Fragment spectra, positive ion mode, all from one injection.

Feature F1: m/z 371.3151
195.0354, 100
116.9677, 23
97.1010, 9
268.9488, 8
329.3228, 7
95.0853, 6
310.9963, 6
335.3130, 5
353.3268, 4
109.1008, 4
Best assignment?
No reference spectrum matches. Formula: undetermined. By mass alone: 97.1010 C7H13+, 95.0853 C7H11+. Retention time: 2124 s.

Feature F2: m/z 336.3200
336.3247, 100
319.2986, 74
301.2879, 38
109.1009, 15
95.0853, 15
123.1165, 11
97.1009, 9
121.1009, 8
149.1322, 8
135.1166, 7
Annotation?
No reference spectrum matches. Formula: undetermined. By mass alone: 135.1166 C10H15+, 123.1165 C9H15+, 121.1009 C9H13+, 109.1009 C8H13+, 97.1009 C7H13+, 95.0853 C7H11+. Retention time: 2121 s.

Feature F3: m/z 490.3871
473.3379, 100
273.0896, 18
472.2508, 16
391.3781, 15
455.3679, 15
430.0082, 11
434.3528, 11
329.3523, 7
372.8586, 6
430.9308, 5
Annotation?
Tentative composition C30H52NO4+. Some main peaks are unassigned, so the spectrum may be mixed. Retention time: 2071 s.

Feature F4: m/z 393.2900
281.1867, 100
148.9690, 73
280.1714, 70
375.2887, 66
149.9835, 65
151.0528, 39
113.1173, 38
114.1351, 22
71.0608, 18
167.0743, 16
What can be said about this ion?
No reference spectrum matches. Formula: undetermined. By mass alone: 71.0608 C3H7N2+. Retention time: 2058 s.

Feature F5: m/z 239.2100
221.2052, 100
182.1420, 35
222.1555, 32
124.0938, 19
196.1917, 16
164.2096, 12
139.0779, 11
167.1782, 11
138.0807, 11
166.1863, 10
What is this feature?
Ion formula C14H27N2O+; adduct and structure open. A better scan would help confirm this. Some main peaks are unassigned, so the spectrum may be mixed. Retention time: 2109 s.

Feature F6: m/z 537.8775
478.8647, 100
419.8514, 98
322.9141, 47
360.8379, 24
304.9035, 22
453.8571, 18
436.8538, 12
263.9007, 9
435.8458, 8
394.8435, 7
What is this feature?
Likely inorganic or metal-containing ion. Confidence 0.80. Retention time: 2123 s.

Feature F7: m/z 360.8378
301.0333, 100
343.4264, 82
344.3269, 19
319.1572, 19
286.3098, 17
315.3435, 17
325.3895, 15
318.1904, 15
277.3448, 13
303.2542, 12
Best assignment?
Likely inorganic or metal-containing ion. A better scan would help confirm this. Confidence 0.78. Retention time: 2054 s.

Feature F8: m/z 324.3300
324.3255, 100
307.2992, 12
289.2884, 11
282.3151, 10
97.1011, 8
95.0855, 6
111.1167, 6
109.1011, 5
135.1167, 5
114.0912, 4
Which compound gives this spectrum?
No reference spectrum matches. Formula: undetermined. By mass alone: 114.0912 C6H12NO+, 111.1167 C8H15+, 109.1011 C8H13+, 97.1011 C7H13+, 95.0855 C7H11+. Retention time: 2141 s.

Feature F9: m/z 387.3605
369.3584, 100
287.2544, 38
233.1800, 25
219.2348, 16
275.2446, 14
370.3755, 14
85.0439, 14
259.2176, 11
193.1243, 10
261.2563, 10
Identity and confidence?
Tentative composition C27H47O+. Some main peaks are unassigned, so the spectrum may be mixed. Retention time: 2234 s.

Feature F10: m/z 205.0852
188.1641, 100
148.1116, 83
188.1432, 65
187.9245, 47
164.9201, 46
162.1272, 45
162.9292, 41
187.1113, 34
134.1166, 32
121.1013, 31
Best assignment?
Tentative composition C12H13O3+. The call may need more than this one scan. Retention time: 2225 s.

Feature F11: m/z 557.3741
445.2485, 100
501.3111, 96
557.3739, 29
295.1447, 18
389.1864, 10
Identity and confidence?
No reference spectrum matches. Candidate ion formulas, none certain: C34H54O4P+ (100% of fragment height). Mass differences fit C4H8 to 501.3111. Retention time: 2214 s.

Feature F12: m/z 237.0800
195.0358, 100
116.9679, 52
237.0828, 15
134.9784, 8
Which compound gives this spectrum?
Likely calcium adduct ion: CaC8H21O3S+. Confidence 0.93. Retention time: 2294 s.

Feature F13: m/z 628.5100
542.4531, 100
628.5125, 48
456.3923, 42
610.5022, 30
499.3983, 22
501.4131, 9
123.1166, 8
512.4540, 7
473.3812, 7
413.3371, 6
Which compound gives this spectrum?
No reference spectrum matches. Formula: undetermined. Mass differences fit H2O to 610.5022. By mass alone: 123.1166 C9H15+. Retention time: 2213 s.

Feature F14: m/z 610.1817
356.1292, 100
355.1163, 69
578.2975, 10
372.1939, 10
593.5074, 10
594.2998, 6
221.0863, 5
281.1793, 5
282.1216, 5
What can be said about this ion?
Likely siloxane background ion. A better scan would help confirm this. Confidence 0.93. Retention time: 2278 s.

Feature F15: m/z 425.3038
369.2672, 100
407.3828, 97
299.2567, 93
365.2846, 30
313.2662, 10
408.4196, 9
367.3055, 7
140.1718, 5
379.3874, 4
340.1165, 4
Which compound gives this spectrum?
Ion formula C28H41O3+; adduct and structure open. A better scan would help confirm this. Some main peaks are unassigned, so the spectrum may be mixed. Retention time: 2263 s.

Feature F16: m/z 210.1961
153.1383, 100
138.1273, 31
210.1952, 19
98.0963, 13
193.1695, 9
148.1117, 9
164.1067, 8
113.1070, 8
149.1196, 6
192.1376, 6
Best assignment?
Likely formula C12H23N3 ([M+H]+, ion C12H24N3+). Confidence 0.85. Retention time: 2307 s.
Assigned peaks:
98.0963 C6H12N+
113.1070 C6H13N2+
138.1273 C9H16N+
153.1383 C9H17N2+
193.1695 C12H21N2+
210.1952 C12H24N3+ (precursor)

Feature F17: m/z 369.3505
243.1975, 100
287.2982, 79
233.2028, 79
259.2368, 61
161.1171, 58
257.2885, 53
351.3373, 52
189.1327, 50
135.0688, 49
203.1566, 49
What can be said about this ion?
Ion formula C27H45+; adduct and structure open. A better scan would help confirm this. Some main peaks are unassigned, so the spectrum may be mixed. Retention time: 2206 s.

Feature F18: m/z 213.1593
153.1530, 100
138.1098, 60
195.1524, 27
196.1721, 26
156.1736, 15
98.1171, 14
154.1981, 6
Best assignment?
Ion formula C11H21N2O2+; adduct and structure open. A better scan would help confirm this. Some main peaks are unassigned, so the spectrum may be mixed. Retention time: 2187 s.

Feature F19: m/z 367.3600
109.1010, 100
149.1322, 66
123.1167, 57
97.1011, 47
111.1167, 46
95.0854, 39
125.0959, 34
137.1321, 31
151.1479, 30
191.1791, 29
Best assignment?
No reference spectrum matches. Formula: undetermined. By mass alone: 151.1479 C11H19+, 149.1322 C11H17+, 137.1321 C10H17+, 125.0959 C8H13O+, 123.1167 C9H15+, 111.1167 C8H15+, 109.1010 C8H13+, 97.1011 C7H13+, 95.0854 C7H11+. Retention time: 2263 s.

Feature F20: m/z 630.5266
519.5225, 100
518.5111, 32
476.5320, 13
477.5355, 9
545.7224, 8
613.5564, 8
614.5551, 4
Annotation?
Likely inorganic or metal-containing ion. Confidence 0.65. Retention time: 2178 s.

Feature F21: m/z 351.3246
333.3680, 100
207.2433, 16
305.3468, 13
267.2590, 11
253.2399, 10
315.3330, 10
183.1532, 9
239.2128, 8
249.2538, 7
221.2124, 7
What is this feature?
Ion formula C23H43O2+; adduct and structure open. A better scan would help confirm this. Some main peaks are unassigned, so the spectrum may be mixed. Retention time: 2128 s.

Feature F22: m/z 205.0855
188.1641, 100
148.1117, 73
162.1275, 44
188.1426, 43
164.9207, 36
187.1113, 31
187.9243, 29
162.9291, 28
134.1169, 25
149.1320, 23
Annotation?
Tentative composition C12H13O3+. The call may need more than this one scan. Retention time: 2293 s.

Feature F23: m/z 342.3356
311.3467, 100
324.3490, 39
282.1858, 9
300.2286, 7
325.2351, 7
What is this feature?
Tentative composition C21H44NO2+. Some main peaks are unassigned, so the spectrum may be mixed. Retention time: 2163 s.

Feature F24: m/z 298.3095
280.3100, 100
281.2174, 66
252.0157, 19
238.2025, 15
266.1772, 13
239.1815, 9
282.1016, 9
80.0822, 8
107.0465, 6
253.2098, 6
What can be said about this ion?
Tentative composition C19H40NO+. Retention time: 2284 s.

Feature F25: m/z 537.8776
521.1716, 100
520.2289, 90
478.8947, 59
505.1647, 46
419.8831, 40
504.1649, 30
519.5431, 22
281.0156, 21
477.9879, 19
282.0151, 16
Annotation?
Likely inorganic or metal-containing ion. A better scan would help confirm this. Confidence 0.78. Retention time: 2051 s.

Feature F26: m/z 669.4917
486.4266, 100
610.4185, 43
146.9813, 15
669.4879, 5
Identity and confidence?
Tentative composition C35H71N2NaO6P+. Likely class: Sphingolipids. Confidence 0.60. Retention time: 2303 s.
Assigned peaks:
146.9813 C2H5NaO4P+
486.4266 C30H57NNaO2+
610.4185 C32H62NNaO6P+
669.4879 C35H71N2NaO6P+ (precursor)

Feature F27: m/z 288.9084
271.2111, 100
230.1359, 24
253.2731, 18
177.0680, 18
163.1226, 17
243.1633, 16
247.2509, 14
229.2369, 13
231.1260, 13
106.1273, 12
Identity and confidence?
Likely inorganic or metal-containing ion. A better scan would help confirm this. Confidence 0.78. Retention time: 2150 s.

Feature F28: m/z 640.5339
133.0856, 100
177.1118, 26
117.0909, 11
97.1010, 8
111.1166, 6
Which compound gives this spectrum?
Tentatively CCCCCCCCCCCCCCCCCCOCCOCCOCCOCCOCCOCCOCCOCCO or a related isomer (C34H70O9, [M+NH4]+). Likely class: Organooxygen compounds. Confidence 0.66. Retention time: 2144 s.
Assigned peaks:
97.1010 C7H13+
111.1166 C8H15+
117.0909 C6H13O2+
Possible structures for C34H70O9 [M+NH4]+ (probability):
CCCCCCCCCCCCCCCCCCOCCOCCOCCOCCOCCOCCOCCOCCO, p=66%
not listed, p=34%

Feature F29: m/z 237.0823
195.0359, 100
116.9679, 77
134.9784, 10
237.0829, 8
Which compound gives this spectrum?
Likely calcium adduct ion: CaC8H21O3S+. Confidence 0.93. Retention time: 2093 s.

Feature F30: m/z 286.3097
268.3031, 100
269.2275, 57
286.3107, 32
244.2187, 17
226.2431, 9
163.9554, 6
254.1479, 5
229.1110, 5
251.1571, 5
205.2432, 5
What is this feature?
Tentative composition C18H40NO+. Retention time: 2170 s.

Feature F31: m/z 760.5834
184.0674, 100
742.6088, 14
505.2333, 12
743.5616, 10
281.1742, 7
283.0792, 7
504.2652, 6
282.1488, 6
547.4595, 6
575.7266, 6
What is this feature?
Ion formula C42H83NO8P+; adduct and structure open. Some main peaks are unassigned, so the spectrum may be mixed. Retention time: 2143 s.

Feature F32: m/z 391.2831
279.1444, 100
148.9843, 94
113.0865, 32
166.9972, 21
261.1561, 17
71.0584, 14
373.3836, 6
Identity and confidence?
Ion formula C24H39O4+; adduct and structure open. A better scan would help confirm this. Some main peaks are unassigned, so the spectrum may be mixed. Retention time: 2200 s.

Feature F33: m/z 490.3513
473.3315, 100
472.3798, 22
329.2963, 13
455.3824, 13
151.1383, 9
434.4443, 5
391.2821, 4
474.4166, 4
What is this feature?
Tentative composition C29H48NO5+. Retention time: 2136 s.

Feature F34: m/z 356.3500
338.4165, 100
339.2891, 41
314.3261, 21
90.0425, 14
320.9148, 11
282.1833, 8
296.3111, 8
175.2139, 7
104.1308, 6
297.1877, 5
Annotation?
Tentative composition C22H46NO2+. A better scan would help confirm this. Some main peaks are unassigned, so the spectrum may be mixed. Retention time: 2181 s.

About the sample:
Source: Homo sapiens
Acquired on: LTQ Orbitrap Velos
Preparation in this study: MPLEx chloroform/methanol extraction; lipid (organic) phase analysed by LC-MS/MS on LTQ Orbitrap Velos, positive mode, HSS T3 column.
This injection: method: lipidomics, positive mode, LTQ Orbitrap Velos, HSS T3 column; material: primary human airway epithelial cells; treatment: mock infection; time: 48 h; extract: MPLEx chloroform/methanol, organic phase
Title: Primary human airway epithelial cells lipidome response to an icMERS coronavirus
